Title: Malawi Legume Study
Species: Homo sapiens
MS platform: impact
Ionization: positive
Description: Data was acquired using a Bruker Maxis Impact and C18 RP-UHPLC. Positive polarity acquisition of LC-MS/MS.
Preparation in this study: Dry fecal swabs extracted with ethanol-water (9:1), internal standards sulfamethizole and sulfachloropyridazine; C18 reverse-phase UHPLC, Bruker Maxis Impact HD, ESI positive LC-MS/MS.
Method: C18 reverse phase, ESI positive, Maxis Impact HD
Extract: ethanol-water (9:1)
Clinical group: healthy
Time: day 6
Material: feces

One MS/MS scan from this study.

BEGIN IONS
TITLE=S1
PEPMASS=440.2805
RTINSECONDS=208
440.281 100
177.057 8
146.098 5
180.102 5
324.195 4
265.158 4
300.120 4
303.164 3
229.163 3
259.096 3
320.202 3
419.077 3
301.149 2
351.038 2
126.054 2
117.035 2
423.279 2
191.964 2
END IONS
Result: No formula scored well. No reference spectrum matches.
